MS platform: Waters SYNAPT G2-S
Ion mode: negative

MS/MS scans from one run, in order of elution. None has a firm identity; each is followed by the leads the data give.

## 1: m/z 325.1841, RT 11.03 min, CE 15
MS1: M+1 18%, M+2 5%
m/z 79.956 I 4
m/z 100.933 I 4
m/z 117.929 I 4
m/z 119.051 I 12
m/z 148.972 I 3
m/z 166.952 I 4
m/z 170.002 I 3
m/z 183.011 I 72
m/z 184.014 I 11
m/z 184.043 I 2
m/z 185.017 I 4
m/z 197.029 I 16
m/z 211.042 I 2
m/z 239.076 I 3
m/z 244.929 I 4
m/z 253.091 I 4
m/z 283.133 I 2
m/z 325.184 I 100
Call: C18H29O3S-; most likely C18H30O3S as [M-H]-. No structure assigned. This scan alone may not settle the call. (p = 0.90).
Annotated peaks: 325.184 C18H29O3S- (precursor); 253.091 C13H17O3S- loss of C5H12; 239.076 C12H15O3S- loss of C6H14; 197.029 C9H9O3S-; 183.011 C8H7O3S-; 119.051 C8H7O-

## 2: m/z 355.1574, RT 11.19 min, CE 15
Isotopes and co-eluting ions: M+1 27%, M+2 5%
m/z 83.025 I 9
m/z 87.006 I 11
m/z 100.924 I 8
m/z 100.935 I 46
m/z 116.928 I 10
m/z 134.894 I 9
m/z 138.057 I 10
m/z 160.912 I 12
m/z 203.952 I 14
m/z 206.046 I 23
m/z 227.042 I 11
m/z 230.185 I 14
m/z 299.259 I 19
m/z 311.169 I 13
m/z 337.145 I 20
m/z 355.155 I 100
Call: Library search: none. Formula: undetermined. Precursor loses H2O to 337.145, CO2 to 311.169.

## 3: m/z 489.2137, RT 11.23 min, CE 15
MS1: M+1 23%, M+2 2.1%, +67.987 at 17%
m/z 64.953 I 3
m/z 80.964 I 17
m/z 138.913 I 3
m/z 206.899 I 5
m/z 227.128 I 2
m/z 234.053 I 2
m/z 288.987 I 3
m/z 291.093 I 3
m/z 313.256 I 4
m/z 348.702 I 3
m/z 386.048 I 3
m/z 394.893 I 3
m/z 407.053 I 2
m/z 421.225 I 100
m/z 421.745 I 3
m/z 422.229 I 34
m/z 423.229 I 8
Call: [M-H+HCOONa]- of C20H38O7S; best candidate, uncertain: Docusate, CCCCC(CC)COC(=O)CC(C(=O)OCC(CC)CCCC)S(=O)(=O)O. Likely class: Fatty Acyls. Another ion of the same compound would help confirm this. (p = 0.53).
Annotated peaks: 80.964 HO3S-

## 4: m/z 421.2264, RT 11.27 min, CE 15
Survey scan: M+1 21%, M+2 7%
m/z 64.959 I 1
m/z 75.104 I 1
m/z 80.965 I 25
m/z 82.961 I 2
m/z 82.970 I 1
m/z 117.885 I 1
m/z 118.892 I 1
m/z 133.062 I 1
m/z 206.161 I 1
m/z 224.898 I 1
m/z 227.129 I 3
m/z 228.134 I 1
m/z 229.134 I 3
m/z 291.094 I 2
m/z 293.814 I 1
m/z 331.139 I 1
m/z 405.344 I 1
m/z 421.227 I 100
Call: [M-H]- of C20H38O7S; best candidate, uncertain: Docusate, CCCCC(CC)COC(=O)CC(C(=O)OCC(CC)CCCC)S(=O)(=O)O. Likely class: Fatty Acyls. (p = 0.57).
Annotated peaks: 421.227 C20H37O7S- (precursor); 291.094 C12H19O6S-; 227.129 C12H19O4-; 80.965 HO3S-
Structure candidates for C20H38O7S [M-H]-, most likely first: Docusate, CCCCC(CC)COC(=O)CC(C(=O)OCC(CC)CCCC)S(=O)(=O)O 0.57; 1,4-dioctoxy-1,4-dioxobutane-2-sulfonic acid, CCCCCCCCOC(=O)CC(C(=O)OCCCCCCCC)S(=O)(=O)O 0.07; 1,4-di(octan-2-yloxy)-1,4-dioxobutane-2-sulfonic acid, CCCCCCC(C)OC(=O)CC(C(=O)OC(C)CCCCCC)S(=O)(=O)O 0.05; other 0.31

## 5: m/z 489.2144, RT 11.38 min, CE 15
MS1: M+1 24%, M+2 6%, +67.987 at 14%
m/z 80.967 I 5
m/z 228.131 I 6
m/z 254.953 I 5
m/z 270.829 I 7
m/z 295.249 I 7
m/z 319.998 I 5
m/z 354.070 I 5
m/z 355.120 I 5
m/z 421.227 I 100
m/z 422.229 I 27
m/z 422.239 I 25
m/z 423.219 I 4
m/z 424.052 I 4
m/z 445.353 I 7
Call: Best ion formula, uncertain: C21H38NaO9S-. Another ion of the same compound would help confirm this. (p = 0.72).
Annotated peaks: 355.120 C15H24NaO6S-; 80.967 HO3S-

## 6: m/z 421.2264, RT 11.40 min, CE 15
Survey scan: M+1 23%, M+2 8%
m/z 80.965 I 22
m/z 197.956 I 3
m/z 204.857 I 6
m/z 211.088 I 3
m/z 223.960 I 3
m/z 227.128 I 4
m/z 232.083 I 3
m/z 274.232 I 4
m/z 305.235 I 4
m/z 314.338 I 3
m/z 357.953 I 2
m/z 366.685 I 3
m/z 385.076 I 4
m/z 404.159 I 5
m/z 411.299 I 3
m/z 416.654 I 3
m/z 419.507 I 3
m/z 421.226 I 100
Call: [M-H]- of C20H38O7S; best candidate, uncertain: Docusate, CCCCC(CC)COC(=O)CC(C(=O)OCC(CC)CCCC)S(=O)(=O)O.

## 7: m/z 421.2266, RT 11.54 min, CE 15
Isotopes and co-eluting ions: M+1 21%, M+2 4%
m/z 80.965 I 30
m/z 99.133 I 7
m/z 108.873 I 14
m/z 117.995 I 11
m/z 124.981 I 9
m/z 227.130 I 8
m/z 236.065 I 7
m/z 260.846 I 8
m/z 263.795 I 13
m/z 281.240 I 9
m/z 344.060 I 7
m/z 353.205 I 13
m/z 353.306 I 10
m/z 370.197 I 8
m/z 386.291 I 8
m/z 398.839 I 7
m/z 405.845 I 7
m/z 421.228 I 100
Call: [M-H]- of C20H38O7S; best candidate, uncertain: Docusate, CCCCC(CC)COC(=O)CC(C(=O)OCC(CC)CCCC)S(=O)(=O)O.

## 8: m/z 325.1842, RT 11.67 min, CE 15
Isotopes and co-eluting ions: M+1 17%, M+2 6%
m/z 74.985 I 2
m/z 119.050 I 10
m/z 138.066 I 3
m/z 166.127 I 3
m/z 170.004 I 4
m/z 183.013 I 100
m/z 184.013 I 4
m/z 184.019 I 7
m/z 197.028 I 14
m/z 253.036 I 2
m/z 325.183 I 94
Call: [M-H]- of C18H30O3S; a weak lead is 4-dodecan-6-ylbenzenesulfonic acid, CCCCCCC(CCCCC)c1ccc(S(=O)(=O)O)cc1 or something close to it. Likely class: Benzene and substituted derivatives. (p = 0.51).
Annotated peaks: 325.183 C18H29O3S- (precursor); 197.028 C9H9O3S-; 183.013 C8H7O3S-; 119.050 C8H7O-
Structure candidates for C18H30O3S [M-H]-, most likely first: 4-dodecan-3-ylbenzenesulfonic acid, CCCCCCCCCC(CC)c1ccc(S(=O)(=O)O)cc1 0.30; 4-dodecan-2-ylbenzenesulfonic acid, CCCCCCCCCCC(C)c1ccc(S(=O)(=O)O)cc1 0.09; 4-dodecan-6-ylbenzenesulfonic acid, CCCCCCC(CCCCC)c1ccc(S(=O)(=O)O)cc1 0.03; 4-(4,6,8-trimethylnonan-3-yl)benzenesulfonic acid, CCC(c1ccc(S(=O)(=O)O)cc1)C(C)CC(C)CC(C)C 0.03; other 0.55

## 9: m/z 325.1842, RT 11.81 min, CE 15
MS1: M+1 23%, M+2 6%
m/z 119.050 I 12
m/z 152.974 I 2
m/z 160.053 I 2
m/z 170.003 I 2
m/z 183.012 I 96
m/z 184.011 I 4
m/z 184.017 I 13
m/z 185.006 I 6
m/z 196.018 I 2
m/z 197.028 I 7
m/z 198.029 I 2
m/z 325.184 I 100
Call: C18H29O3S-; most likely C18H30O3S as [M-H]-. No structure assigned. Likely class: Benzene and substituted derivatives. This scan alone may not settle the call. (p = 0.92).
Annotated peaks: 325.184 C18H29O3S- (precursor); 197.028 C9H9O3S-; 183.012 C8H7O3S-; 119.050 C8H7O-
Structure candidates for C18H30O3S [M-H]-, most likely first: Dodecylbenzenesulfonic acid, CCCCCCCCCCCCc1ccc(S(=O)(=O)O)cc1 0.10; 4-dodecan-3-ylbenzenesulfonic acid, CCCCCCCCCC(CC)c1ccc(S(=O)(=O)O)cc1 0.04; other 0.86

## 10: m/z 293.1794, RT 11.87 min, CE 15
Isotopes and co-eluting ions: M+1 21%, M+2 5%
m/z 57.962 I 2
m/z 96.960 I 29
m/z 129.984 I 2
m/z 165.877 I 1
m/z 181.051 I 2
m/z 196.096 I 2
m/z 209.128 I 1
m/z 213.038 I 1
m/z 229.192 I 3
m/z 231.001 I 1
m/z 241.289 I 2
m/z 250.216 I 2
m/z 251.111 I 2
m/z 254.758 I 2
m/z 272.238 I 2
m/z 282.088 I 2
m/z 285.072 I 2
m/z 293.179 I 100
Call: [M-H]- of C14H30O4S; a weak lead is Myristyl sulfate, CCCCCCCCCCCCCCOS(=O)(=O)O or something close to it. Likely class: Organic sulfuric acids and derivatives. (p = 0.55).
Annotated peaks: 293.179 C14H29O4S- (precursor); 96.960 HO4S-
Structure candidates for C14H30O4S [M-H]-, most likely first: Myristyl sulfate, CCCCCCCCCCCCCCOS(=O)(=O)O 0.25; sodium-tetradecyl-sulfate, CCCCC(CC)CCC(CC(C)C)OS(=O)(=O)O 0.23; 7-methyltridecyl hydrogen sulfate, CCCCCCC(C)CCCCCCOS(=O)(=O)O 0.06; 12-methyltridecyl hydrogen sulfate, CC(C)CCCCCCCCCCCOS(=O)(=O)O 0.04; 3-methyltridecyl hydrogen sulfate, CCCCCCCCCCC(C)CCOS(=O)(=O)O 0.04; other 0.38

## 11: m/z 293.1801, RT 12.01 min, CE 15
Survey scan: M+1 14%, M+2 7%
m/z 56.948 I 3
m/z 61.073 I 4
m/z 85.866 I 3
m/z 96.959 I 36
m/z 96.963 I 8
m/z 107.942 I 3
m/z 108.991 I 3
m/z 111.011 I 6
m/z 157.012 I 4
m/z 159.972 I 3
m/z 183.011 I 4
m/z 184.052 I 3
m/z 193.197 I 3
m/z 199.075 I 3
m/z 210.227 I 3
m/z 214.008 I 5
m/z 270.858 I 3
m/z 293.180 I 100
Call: [M-H]- of C14H30O4S; a weak lead is Myristyl sulfate, CCCCCCCCCCCCCCOS(=O)(=O)O or something close to it. Likely class: Organic sulfuric acids and derivatives. (p = 0.55).
Annotated peaks: 293.180 C14H29O4S- (precursor); 193.197 C14H25- loss of H4O4S; 96.959 HO4S-
Structure candidates for C14H30O4S [M-H]-, most likely first: sodium-tetradecyl-sulfate, CCCCC(CC)CCC(CC(C)C)OS(=O)(=O)O 0.24; Myristyl sulfate, CCCCCCCCCCCCCCOS(=O)(=O)O 0.23; 7-methyltridecyl hydrogen sulfate, CCCCCCC(C)CCCCCCOS(=O)(=O)O 0.07; 12-methyltridecyl hydrogen sulfate, CC(C)CCCCCCCCCCCOS(=O)(=O)O 0.03; 3-methyltridecyl hydrogen sulfate, CCCCCCCCCCC(C)CCOS(=O)(=O)O 0.03; other 0.40

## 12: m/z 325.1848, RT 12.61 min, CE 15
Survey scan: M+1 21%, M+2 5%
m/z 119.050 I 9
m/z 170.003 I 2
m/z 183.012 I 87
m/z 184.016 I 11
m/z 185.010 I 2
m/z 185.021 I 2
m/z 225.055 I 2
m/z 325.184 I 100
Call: Reads as iron adduct ion (FeC12H33N2O4-). (p = 0.54)

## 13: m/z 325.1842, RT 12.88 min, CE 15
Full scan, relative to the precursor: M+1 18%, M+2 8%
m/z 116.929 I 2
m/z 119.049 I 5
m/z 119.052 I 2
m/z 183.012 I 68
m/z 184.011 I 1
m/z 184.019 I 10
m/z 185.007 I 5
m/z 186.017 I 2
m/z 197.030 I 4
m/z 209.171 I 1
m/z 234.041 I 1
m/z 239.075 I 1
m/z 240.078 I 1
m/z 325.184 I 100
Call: [M-H]- of C18H30O3S; a weak lead is 4-dodecan-6-ylbenzenesulfonic acid, CCCCCCC(CCCCC)c1ccc(S(=O)(=O)O)cc1 or something close to it. Likely class: Benzene and substituted derivatives. This scan alone may not settle the call. (p = 0.51).
Annotated peaks: 325.184 C18H29O3S- (precursor); 183.012 C8H7O3S-
Structure candidates for C18H30O3S [M-H]-, most likely first: 4-dodecan-3-ylbenzenesulfonic acid, CCCCCCCCCC(CC)c1ccc(S(=O)(=O)O)cc1 0.30; 4-dodecan-2-ylbenzenesulfonic acid, CCCCCCCCCCC(C)c1ccc(S(=O)(=O)O)cc1 0.08; 4-dodecan-6-ylbenzenesulfonic acid, CCCCCCC(CCCCC)c1ccc(S(=O)(=O)O)cc1 0.03; 4-(4,6,8-trimethylnonan-3-yl)benzenesulfonic acid, CCC(c1ccc(S(=O)(=O)O)cc1)C(C)CC(C)CC(C)C 0.03; other 0.56

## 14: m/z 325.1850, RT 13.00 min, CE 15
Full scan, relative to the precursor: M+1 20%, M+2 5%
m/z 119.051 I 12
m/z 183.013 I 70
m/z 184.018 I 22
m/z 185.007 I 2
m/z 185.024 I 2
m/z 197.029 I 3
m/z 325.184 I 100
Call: [M-H]- of C18H30O3S; a weak lead is 4-dodecan-6-ylbenzenesulfonic acid, CCCCCCC(CCCCC)c1ccc(S(=O)(=O)O)cc1 or something close to it. Likely class: Benzene and substituted derivatives. This scan alone may not settle the call. (p = 0.51).
Annotated peaks: 325.184 C18H29O3S- (precursor); 183.013 C8H7O3S-; 119.051 C8H7O-
Structure candidates for C18H30O3S [M-H]-, most likely first: 4-dodecan-3-ylbenzenesulfonic acid, CCCCCCCCCC(CC)c1ccc(S(=O)(=O)O)cc1 0.30; 4-dodecan-2-ylbenzenesulfonic acid, CCCCCCCCCCC(C)c1ccc(S(=O)(=O)O)cc1 0.08; 4-dodecan-6-ylbenzenesulfonic acid, CCCCCCC(CCCCC)c1ccc(S(=O)(=O)O)cc1 0.03; 4-(4,6,8-trimethylnonan-3-yl)benzenesulfonic acid, CCC(c1ccc(S(=O)(=O)O)cc1)C(C)CC(C)CC(C)C 0.03; other 0.56

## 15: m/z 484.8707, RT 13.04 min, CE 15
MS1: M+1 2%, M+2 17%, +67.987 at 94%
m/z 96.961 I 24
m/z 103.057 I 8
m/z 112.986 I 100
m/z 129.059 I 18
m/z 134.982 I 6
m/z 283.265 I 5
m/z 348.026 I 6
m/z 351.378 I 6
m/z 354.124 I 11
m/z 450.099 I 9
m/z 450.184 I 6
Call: Likely inorganic or metal-containing ion. This scan alone may not settle the call. (p = 0.78)
